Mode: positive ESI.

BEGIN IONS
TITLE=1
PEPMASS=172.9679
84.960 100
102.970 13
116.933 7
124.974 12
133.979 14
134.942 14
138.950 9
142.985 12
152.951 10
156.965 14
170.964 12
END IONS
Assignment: Reads as inorganic or metal-containing ion. Elutes at 0.1 min.

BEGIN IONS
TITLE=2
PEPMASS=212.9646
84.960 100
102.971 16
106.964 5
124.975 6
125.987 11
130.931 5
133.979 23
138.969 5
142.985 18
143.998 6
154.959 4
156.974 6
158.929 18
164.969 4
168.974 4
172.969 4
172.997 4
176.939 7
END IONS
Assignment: Reads as inorganic or metal-containing ion. Elutes at 0.2 min.

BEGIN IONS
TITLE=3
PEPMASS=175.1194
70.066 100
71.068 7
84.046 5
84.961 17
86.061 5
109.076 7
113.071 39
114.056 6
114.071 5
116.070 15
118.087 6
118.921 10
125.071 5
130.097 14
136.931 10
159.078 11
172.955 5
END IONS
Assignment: [M+H]+ of C6H14N4O2, probably Arginine, NC(N)=NCCCC(N)C(=O)O. Class: Carboxylic acids and derivatives. Elutes at 0.3 min.
Chance of each structure for C6H14N4O2 [M+H]+: Arginine, NC(N)=NCCCC(N)C(=O)O 81% | none of these 19%
Fragment ions: 70.066 = C4H8N+ (loss of C2H7N3O2) | 86.061 = C4H8NO+ (loss of C2H7N3O) | 113.071 = C5H9N2O+ (loss of CH6N2O) | 114.056 = C5H8NO2+ (loss of CH7N3) | 116.070 = C5H10NO2+ (*CCCC(N)C(=O)O) | 118.087 = C5H12NO2+ (*CCCC(N)C(=O)O) | 130.097 = C5H12N3O+ (loss of CH3NO)

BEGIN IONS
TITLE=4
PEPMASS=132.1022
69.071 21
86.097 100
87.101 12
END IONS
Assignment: Likely Isoleucine, CCC(C)C(N)C(=O)O or a close isomer (C6H13NO2, [M+H]+). Class: Carboxylic acids and derivatives. Elutes at 0.6 min.
Chance of each structure for C6H13NO2 [M+H]+: Isoleucine, CCC(C)C(N)C(=O)O 83% | none of these 17%
Fragment ions: 69.071 = C5H9+ (loss of CH5NO2) | 86.097 = C5H12N+ (loss of CH2O2)

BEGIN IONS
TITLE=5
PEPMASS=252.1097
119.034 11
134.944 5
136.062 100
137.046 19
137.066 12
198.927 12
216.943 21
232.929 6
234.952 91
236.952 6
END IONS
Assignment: [M+H]+ of C10H13N5O3; best candidate, uncertain: Deoxyadenosine, Nc1ncnc2c1ncn2C1CC(O)C(CO)O1. Elutes at 1.1 min.

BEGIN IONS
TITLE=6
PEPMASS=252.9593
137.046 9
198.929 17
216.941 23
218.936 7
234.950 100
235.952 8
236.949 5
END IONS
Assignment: Reads as inorganic or metal-containing ion. Elutes at 2.2 min.

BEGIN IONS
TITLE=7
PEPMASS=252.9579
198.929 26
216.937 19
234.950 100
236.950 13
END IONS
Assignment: Reads as inorganic or metal-containing ion. Elutes at 2.6 min.

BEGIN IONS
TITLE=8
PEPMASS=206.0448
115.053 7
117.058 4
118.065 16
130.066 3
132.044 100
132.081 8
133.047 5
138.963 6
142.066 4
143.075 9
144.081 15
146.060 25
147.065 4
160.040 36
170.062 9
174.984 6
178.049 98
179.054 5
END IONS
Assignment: [M+H]+ of C10H7NO4, probably xanthurenic acid, O=C(O)c1cc(O)c2cccc(O)c2n1. Class: Quinolines and derivatives. Elutes at 3.3 min.
Chance of each structure for C10H7NO4 [M+H]+: xanthurenic acid, O=C(O)c1cc(O)c2cccc(O)c2n1 72% | none of these 28%
Fragment ions: 115.053 = C9H7+ (loss of CHNO4) | 118.065 = C8H8N+ (loss of C2O4) | 132.044 = C8H6NO+ (loss of C2H2O3) | 160.040 = C9H6NO2+ (loss of CH2O2) | 178.049 = C9H8NO3+ (loss of CO)

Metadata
Sample origin: Mus musculus
Mass spectrometer: maXis
Preparation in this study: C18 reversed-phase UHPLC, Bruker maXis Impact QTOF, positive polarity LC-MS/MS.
Method: C18 reversed-phase UHPLC, positive mode, maXis Impact
Dataset: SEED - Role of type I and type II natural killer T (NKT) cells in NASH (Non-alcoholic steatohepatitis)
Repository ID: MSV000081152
